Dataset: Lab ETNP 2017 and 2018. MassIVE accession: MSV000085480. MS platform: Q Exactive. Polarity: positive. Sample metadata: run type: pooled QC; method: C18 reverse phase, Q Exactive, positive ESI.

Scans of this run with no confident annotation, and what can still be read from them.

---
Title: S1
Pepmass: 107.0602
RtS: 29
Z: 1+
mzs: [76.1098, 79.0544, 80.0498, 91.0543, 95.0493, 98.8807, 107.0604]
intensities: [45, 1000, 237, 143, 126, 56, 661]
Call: Best ion formula, uncertain: C6H7N2+.

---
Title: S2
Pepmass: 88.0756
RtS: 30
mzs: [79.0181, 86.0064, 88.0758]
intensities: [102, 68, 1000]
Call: Best ion formula, uncertain: C4H10NO+. Possibly formed in the source.

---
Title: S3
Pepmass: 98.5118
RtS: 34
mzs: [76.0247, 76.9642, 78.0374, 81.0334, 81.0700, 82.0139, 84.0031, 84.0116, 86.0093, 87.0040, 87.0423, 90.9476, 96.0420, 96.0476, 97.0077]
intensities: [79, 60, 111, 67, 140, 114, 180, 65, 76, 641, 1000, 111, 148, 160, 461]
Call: No annotation.

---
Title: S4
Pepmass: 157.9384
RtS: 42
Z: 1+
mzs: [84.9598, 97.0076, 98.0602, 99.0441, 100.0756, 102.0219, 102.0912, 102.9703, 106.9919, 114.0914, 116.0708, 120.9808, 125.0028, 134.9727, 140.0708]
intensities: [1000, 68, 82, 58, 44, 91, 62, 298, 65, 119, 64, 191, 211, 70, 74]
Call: No annotation.

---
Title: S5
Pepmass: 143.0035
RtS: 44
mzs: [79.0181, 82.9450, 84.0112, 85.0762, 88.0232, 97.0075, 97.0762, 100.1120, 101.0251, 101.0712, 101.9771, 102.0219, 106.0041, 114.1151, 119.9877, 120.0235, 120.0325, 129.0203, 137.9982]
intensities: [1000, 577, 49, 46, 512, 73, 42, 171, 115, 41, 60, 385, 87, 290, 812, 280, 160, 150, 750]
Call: By mass alone: 79.0181 C5H3O+.

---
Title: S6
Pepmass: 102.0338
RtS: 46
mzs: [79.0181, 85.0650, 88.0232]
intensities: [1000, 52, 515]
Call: No confident match or formula.

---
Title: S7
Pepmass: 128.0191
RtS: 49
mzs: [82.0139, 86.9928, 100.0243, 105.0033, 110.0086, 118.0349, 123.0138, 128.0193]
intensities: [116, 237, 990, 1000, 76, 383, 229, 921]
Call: Probably not a sample metabolite as such: magnesium adduct ion, MgC3H6NO3+.

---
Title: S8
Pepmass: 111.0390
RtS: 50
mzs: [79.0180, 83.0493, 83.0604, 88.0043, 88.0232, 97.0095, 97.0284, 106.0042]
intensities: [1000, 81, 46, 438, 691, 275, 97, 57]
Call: Not annotated.

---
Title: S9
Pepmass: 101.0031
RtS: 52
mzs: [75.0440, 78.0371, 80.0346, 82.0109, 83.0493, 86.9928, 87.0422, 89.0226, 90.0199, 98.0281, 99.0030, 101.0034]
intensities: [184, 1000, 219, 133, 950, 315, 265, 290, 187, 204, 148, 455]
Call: Unknown.

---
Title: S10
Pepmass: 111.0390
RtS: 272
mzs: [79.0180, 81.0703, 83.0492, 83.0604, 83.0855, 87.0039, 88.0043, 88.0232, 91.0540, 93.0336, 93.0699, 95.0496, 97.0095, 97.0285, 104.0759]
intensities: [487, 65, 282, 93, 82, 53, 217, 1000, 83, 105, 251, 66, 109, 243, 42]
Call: Unassigned.

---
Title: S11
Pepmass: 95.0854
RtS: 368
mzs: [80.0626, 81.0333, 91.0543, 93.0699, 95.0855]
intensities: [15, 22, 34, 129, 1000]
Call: Composition C7H11+; not identified further.

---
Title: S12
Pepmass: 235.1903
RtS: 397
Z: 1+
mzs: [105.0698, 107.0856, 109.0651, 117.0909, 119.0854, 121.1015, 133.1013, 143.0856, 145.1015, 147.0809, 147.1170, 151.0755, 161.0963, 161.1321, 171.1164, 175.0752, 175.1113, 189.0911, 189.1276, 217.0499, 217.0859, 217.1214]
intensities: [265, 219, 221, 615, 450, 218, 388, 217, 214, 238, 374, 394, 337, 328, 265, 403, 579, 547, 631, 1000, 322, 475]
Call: By mass alone: 117.0909 C6H13O2+.

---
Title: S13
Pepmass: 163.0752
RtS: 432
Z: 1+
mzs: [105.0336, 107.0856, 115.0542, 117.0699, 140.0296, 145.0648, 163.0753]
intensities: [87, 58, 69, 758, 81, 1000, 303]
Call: Ion C10H11O2+, likely [M+H]+ of C10H10O2; structure open.
Chance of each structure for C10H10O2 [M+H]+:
  Benzoylacetone, CC(=O)CC(=O)c1ccccc1 (0.06)
  4-oxo-4-phenylbutanal, O=CCCC(=O)c1ccccc1 (0.03)
  Allyl benzoate, C=CCOC(=O)c1ccccc1 (0.03)
  other (0.88)
Assigned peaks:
  105.0336 C7H5O+ (loss of C3H6O)
  107.0856 C8H11+ (loss of C2O2)
  115.0542 C9H7+ (loss of CH4O2)
  117.0699 C9H9+ (loss of CH2O2)
  145.0648 C10H9O+ (loss of H2O)
  163.0753 C10H11O2+ (precursor)

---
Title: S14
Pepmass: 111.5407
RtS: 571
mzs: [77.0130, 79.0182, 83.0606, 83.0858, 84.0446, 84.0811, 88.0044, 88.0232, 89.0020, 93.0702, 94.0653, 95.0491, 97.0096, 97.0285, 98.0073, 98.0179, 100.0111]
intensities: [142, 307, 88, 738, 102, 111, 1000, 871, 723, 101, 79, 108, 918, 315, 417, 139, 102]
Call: Unknown.

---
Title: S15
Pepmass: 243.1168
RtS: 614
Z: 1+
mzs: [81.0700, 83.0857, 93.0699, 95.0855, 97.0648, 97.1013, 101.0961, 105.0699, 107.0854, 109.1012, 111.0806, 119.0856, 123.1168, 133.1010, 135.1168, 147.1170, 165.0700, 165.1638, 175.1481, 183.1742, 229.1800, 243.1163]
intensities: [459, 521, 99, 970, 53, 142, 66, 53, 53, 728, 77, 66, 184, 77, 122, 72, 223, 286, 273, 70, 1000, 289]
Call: Composition C19H15+; not identified further. A better scan would help confirm this.

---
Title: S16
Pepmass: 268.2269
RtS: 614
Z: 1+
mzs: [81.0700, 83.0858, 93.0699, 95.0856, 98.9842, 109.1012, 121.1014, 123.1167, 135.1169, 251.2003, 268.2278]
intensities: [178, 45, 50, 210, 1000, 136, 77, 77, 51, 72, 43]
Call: Best ion formula, uncertain: C16H30NO2+. Some main peaks are unassigned, so the spectrum may be mixed.

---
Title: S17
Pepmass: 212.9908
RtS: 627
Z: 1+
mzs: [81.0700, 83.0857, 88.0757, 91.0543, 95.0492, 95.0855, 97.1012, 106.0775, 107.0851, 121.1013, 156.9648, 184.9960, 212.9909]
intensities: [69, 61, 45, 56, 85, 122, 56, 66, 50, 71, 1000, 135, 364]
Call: Best ion formula, uncertain: C9H10BrO+.
Assigned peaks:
  81.0700 C6H9+
  91.0543 C7H7+
  95.0492 C6H7O+
  156.9648 C6H6Br+ (loss of C3H4O)
  184.9960 C8H10Br+ (loss of CO)
  212.9909 C9H10BrO+ (precursor)

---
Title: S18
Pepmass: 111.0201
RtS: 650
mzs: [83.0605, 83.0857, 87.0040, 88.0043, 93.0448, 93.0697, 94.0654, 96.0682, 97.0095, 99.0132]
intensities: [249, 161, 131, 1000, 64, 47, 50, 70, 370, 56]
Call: Unknown.

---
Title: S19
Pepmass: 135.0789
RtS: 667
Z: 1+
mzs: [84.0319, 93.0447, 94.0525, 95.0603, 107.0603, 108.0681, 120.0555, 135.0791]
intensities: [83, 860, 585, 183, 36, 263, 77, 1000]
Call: Precursor loses HCN to 108.0681. By mass alone: 120.0555 C6H6N3+, 95.0603 C5H7N2+, 93.0447 C5H5N2+.

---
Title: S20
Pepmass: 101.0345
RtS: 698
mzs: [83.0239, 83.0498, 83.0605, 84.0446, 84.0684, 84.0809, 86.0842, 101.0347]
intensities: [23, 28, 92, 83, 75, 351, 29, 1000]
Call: Ion C3H5N2O2+, likely [M+H]+ of C3H4N2O2; structure open.

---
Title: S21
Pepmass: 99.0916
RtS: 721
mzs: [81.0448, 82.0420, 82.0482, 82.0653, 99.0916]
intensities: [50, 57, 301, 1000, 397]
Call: Ion C5H11N2+, likely [M+H]+ of C5H10N2; structure open.
Assigned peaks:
  82.0653 C5H8N+ (loss of NH3)
  99.0916 C5H11N2+ (precursor)

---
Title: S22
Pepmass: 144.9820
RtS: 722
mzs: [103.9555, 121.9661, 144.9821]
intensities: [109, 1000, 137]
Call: Reads as inorganic or metal-containing ion. A better scan would help confirm this.

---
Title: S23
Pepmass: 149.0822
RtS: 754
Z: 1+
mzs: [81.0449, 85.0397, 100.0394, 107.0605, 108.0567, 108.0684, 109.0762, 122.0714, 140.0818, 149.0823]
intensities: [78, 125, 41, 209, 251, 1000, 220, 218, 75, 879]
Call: Ion C7H9N4+, likely [M+H]+ of C7H8N4; structure open.
Assigned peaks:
  81.0449 C4H5N2+ (loss of C3H4N2)
  107.0605 C6H7N2+ (loss of CH2N2)
  108.0684 C6H8N2+•
  109.0762 C6H9N2+ (loss of CN2)
  122.0714 C6H8N3+ (loss of HCN)
  149.0823 C7H9N4+ (precursor)
